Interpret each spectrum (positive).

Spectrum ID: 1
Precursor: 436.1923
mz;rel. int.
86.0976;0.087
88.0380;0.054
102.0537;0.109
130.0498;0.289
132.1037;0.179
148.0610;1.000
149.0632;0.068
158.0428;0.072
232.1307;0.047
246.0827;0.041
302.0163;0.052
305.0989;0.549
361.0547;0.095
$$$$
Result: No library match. Formula: undetermined. By mass alone: 130.0498 C5H8NO3+, 102.0537 C4H8NO2+, 88.0380 C3H6NO2+. Observed at 35 s.

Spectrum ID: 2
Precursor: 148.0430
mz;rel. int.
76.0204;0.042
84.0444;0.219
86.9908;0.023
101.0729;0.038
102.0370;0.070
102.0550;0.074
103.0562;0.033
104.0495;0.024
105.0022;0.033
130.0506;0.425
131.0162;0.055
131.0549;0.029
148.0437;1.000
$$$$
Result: Ion formula probably C5H10NO2S+. The call may need more than this one scan. Observed at 24 s.

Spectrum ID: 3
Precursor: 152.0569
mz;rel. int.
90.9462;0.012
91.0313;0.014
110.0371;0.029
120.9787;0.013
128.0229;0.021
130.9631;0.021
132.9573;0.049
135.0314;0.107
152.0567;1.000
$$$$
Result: Ion formula probably C5H6N5O+. Observed at 62 s.

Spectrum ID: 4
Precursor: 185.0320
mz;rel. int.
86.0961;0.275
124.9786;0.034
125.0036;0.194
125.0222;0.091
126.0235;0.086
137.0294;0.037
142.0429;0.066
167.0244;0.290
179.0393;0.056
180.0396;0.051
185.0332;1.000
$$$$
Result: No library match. Formula: undetermined. Losses from the precursor: CH4S to 137.0294. Observed at 17 s.

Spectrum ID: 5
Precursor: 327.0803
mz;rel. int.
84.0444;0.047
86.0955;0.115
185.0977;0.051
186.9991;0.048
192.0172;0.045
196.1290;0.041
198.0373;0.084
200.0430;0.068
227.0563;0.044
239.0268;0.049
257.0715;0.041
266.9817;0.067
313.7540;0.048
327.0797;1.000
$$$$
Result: Ion formula C11H16N2NaO8+; adduct and structure open. This ion alone may not settle the call. Observed at 33 s.

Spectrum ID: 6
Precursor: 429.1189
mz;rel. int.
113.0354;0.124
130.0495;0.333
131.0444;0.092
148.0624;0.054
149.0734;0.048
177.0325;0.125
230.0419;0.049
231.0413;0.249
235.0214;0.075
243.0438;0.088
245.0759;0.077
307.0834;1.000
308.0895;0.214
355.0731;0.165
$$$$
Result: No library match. Formula: undetermined. By mass alone: 130.0495 C5H8NO3+. Observed at 37 s.

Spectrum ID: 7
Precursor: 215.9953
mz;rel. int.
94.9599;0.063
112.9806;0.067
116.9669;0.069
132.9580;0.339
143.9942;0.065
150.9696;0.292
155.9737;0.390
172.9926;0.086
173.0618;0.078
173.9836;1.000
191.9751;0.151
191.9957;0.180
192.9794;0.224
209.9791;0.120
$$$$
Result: Likely inorganic or metal-containing ion. Confidence 0.80. Observed at 44 s.

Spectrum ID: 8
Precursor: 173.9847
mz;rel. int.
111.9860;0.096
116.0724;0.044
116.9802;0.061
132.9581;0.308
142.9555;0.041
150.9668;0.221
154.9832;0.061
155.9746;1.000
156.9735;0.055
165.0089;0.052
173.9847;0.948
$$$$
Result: Likely inorganic or metal-containing ion. Confidence 0.80. Observed at 44 s.

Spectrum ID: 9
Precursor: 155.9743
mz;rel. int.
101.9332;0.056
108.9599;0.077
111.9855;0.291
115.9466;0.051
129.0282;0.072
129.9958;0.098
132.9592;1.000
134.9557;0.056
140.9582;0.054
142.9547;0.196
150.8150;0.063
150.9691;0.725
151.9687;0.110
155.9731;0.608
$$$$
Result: Likely inorganic or metal-containing ion. Confidence 0.80. Observed at 44 s.

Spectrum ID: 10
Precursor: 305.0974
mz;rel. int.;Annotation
76.0388;0.135;C2H6NO2+
84.0442;0.458;C4H6NO+
130.0499;1.000;C5H8NO3+
131.0461;0.107;
148.0603;0.106;C5H10NO4+
162.0224;0.090;
177.0332;0.278;
179.0508;0.125;
185.0390;0.119;C3H9N2O7+
199.0721;0.064;C8H11N2O4+
231.0438;0.277;
235.0195;0.167;C6H7N2O8+ (loss of C5H10)
243.0437;0.153;
257.0750;0.095;C10H13N2O6+ (loss of CH4O2)
$$$$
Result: Likely formula C11H16N2O8 ([M+H]+, ion C11H17N2O8+). Confidence 0.88. Observed at 41 s.
Candidates for C11H16N2O8 [M+H]+, with the chance of each: spaglumic acid, CC(=O)NC(CC(=O)O)C(=O)NC(CCC(=O)O)C(=O)O 0.13 | CC(=O)NC(CC(=O)NC(CCC(=O)O)C(=O)O)C(=O)O 0.08 | something else 0.79

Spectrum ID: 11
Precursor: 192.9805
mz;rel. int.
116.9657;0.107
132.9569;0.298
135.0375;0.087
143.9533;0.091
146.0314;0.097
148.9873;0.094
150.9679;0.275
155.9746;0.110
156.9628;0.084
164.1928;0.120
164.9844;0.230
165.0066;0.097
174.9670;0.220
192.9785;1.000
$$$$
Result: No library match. Formula: undetermined. Losses from the precursor: CO to 164.9844. Observed at 72 s.

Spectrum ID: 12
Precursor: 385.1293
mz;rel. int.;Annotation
88.0401;0.115;C3H6NO2+
119.0331;0.100;C4H7O4+
134.0272;0.572;C4H8NO2S+
136.0627;1.000;C7H8N2O+•
197.0268;0.086;C9H9O3S+
205.9710;0.097;
250.0757;0.295;C10H12N5OS+
251.0770;0.127;
257.0103;0.086;
300.9746;0.094;
358.8664;0.112;
375.1518;0.112;
380.8875;0.091;
385.1306;0.988;precursor
$$$$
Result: Tentatively S-adenosylhomocysteine, Nc1ncnc2c1ncn2C1OC(CSCCC(N)C(=O)O)C(O)C1O (C14H20N6O5S, [M+H]+). Likely class: 5'-deoxyribonucleosides. Confidence 0.58. Observed at 48 s.
Candidates for C14H20N6O5S [M+H]+, with the chance of each: S-adenosylhomocysteine, Nc1ncnc2c1ncn2C1OC(CSCCC(N)C(=O)O)C(O)C1O 0.58 | Nc1ncnc2c1ncn2C1OC(C(S)CCC(N)C(=O)O)C(O)C1O 0.04 | COC(=O)C(N)CSCC1OC(n2cnc3c(N)ncnc32)C(O)C1O (in silico) 0.03 | something else 0.35

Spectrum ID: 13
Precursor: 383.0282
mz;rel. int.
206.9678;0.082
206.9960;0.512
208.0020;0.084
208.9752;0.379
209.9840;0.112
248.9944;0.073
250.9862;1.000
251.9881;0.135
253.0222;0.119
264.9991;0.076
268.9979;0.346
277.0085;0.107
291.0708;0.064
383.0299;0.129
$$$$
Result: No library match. Ranked ion formulas (unconfirmed): C11H16N2O9PS+, score 0.09. Losses from the precursor: C5H8O4 to 250.9862, C6H8O6 to 206.9960. Observed at 64 s.

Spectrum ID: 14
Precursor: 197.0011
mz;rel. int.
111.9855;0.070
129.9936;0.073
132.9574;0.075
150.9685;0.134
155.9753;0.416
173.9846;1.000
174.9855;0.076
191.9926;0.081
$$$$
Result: Likely inorganic or metal-containing ion. Confidence 0.80. Observed at 38 s.

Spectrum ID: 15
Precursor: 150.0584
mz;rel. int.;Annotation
102.0545;0.079;C4H8NO2+ (loss of CH4S)
104.0528;0.494;C4H10NS+ (loss of CH2O2)
128.0222;0.021;
131.0480;0.024;
132.0255;0.025;
133.0315;0.472;C5H9O2S+ (loss of NH3)
150.0587;1.000;precursor
$$$$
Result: Likely Methionine, CSCCC(N)C(=O)O (C5H11NO2S, [M+H]+). Likely class: Carboxylic acids and derivatives. Confidence 0.89. Observed at 23 s.
Candidates for C5H11NO2S [M+H]+, with the chance of each: Methionine, CSCCC(N)C(=O)O 0.89 | something else 0.11

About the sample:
Organism or sample type: Mus musculus
MS platform: Bruker impact HD (Q-TOF)
Study design: Maternal and fetal metabolites of pregnant mice at embryonic day 16.5 were profiled by LC-MS.
Time: embryonic day 16.5
Title: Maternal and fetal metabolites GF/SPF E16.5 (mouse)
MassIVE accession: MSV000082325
